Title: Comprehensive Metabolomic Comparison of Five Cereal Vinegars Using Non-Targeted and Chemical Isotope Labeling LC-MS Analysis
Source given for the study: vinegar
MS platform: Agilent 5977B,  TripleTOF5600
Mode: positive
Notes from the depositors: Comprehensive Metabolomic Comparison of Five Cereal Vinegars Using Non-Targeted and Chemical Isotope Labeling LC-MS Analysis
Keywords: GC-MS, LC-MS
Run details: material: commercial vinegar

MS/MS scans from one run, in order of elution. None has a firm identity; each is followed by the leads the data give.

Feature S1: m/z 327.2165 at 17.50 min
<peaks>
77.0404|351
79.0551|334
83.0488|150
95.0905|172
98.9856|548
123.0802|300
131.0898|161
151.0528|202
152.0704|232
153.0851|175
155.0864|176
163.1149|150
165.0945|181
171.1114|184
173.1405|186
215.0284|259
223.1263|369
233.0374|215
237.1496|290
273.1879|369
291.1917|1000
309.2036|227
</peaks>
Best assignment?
Best ion formula, uncertain: C18H31O5+.

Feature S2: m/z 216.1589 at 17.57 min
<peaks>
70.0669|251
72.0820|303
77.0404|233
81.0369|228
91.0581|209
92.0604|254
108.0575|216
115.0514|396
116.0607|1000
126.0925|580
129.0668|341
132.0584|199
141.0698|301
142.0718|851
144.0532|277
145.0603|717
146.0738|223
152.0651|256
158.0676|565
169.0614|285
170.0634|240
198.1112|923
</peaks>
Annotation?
Best ion formula, uncertain: C11H22NO3+. Some main peaks are unassigned, so the spectrum may be mixed.

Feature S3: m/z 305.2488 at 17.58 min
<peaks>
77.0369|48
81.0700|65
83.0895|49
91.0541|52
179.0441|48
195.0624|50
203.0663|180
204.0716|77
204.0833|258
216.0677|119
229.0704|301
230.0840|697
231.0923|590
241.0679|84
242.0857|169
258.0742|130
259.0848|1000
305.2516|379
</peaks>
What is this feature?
Best ion formula, uncertain: C20H33O2+. This spectrum alone may not be enough to confirm it. Some main peaks are unassigned, so the spectrum may be mixed.

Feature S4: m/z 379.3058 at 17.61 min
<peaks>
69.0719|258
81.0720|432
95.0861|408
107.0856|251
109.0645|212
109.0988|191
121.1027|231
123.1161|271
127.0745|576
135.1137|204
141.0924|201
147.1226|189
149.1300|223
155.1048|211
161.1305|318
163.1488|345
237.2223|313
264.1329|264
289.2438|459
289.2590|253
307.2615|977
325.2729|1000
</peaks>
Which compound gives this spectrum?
Losses from the precursor: 3 H2O to 325.2729. By mass alone: 163.1488 C12H19+, 107.0856 C8H11+, 95.0861 C7H11+. Formula candidates: C20H43O6+ 0.28. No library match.

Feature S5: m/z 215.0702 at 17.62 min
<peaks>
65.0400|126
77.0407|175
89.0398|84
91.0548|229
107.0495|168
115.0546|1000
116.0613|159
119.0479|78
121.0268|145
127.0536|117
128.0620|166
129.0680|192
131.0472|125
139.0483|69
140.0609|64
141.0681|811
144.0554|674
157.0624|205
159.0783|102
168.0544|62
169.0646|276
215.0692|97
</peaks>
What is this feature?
Losses from the precursor: CH2O2 to 169.0646. By mass alone: 115.0546 C9H7+, 91.0548 C7H7+. Commonly read as 91.0548 (benzyl or tropylium), though other structures fit. No formula scored well. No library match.

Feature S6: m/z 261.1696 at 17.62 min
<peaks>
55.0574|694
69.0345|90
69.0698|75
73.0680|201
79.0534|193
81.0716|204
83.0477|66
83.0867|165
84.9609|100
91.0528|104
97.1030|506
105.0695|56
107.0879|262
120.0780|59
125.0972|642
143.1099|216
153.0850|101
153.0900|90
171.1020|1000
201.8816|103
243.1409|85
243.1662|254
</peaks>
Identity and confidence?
By mass alone: 125.0972 C8H13O+, 83.0867 C6H11+, 69.0698 C5H9+, 69.0345 C4H5O+. No formula scored well. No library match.

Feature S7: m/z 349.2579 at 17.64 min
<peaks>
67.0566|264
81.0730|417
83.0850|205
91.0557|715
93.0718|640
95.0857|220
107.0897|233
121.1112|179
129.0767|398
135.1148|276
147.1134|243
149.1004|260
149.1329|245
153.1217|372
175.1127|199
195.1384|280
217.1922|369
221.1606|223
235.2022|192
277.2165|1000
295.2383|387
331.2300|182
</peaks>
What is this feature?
Best ion formula, uncertain: C18H37O6+. This spectrum alone may not be enough to confirm it. Some main peaks are unassigned, so the spectrum may be mixed.

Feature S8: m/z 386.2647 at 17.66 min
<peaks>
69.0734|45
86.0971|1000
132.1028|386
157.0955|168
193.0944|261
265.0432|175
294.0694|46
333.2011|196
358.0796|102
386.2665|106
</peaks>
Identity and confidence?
By mass alone: 132.1028 C6H14NO2+, 86.0971 C5H12N+. Commonly read as 86.0971 (leucine or isoleucine immonium), though other structures fit. Formula candidates: C19H36N3O5+ 0.08. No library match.

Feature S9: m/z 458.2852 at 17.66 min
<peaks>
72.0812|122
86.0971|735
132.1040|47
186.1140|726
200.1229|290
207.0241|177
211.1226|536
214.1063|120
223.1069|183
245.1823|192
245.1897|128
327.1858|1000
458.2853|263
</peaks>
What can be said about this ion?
Best ion formula, uncertain: C22H40N3O7+.
Possible structures for C22H39N3O7 [M+H]+ (probability): CCC(C)C(NC(=O)C(NC(=O)C(NC(=O)CCC(=O)O)C(C)CC)C(C)CC)C(=O)O (in silico), p=11% | none of these, p=89%
Peaks: 72.0812 C4H10N+ | 86.0971 C5H12N+ | 186.1140 C12H14N2+• | 211.1226 C14H15N2+ | 214.1063 C10H16NO4+ | 223.1069 C11H15N2O3+ | 245.1897 C17H25O+ | 458.2853 precursor

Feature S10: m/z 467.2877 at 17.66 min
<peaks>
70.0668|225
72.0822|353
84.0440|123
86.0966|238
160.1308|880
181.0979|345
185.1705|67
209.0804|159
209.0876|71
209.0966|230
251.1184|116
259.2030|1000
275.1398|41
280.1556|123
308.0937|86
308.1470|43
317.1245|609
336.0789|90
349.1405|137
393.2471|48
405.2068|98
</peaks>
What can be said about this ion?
By mass alone: 86.0966 C5H12N+, 84.0440 C4H6NO+. Commonly read as 86.0966 (leucine or isoleucine immonium), though other structures fit. No formula scored well. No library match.

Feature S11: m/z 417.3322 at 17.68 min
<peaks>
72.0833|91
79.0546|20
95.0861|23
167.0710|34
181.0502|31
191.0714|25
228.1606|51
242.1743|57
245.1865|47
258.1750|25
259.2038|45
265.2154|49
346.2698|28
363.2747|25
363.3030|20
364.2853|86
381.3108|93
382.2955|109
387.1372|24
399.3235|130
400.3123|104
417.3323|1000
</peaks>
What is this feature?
Best ion formula, uncertain: C22H45N2O5+.
Peaks: 79.0546 C6H7+ | 95.0861 C7H11+ | 167.0710 C9H11O3+ | 181.0502 C9H9O4+ | 191.0714 C11H11O3+ | 228.1606 C12H22NO3+ | 242.1743 C13H24NO3+ | 245.1865 C12H25N2O3+ | 363.2747 C22H37NO3+• | 363.3030 C22H39N2O2+ (3 H2O lost) | 364.2853 C22H38NO3+ (2 H2O + NH3 lost) | 381.3108 C22H41N2O3+ (2 H2O lost) | 382.2955 C22H40NO4+ (H2O + NH3 lost) | 399.3235 C22H43N2O4+ (H2O lost) | 417.3323 precursor

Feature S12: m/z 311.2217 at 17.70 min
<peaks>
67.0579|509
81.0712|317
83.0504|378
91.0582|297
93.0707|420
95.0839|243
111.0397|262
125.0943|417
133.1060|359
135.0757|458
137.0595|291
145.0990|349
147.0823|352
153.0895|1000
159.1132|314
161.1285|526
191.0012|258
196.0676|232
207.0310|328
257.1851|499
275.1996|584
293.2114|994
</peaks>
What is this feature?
Ion formula C18H31O4+; adduct and structure open. Some main peaks are unassigned, so the spectrum may be mixed.

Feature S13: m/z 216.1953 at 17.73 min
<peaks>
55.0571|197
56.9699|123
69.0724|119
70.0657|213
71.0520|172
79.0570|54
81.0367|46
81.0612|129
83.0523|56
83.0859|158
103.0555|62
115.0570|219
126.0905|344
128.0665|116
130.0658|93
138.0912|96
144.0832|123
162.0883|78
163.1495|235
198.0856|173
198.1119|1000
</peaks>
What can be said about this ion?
Best ion formula, uncertain: C12H26NO2+. Some main peaks are unassigned, so the spectrum may be mixed.

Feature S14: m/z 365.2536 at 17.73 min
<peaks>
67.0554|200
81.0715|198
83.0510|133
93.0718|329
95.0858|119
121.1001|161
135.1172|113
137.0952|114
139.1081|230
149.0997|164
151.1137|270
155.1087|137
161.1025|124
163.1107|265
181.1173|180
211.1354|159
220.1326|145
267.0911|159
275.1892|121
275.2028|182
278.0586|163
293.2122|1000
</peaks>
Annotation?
Best ion formula, uncertain: C18H37O7+.

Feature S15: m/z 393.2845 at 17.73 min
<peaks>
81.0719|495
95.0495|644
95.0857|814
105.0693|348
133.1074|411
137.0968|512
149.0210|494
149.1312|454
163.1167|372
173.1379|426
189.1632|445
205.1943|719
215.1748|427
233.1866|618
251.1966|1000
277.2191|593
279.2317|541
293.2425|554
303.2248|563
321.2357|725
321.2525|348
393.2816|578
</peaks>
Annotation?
Best ion formula, uncertain: C20H41O7+. Another ion of the same compound would help confirm this.
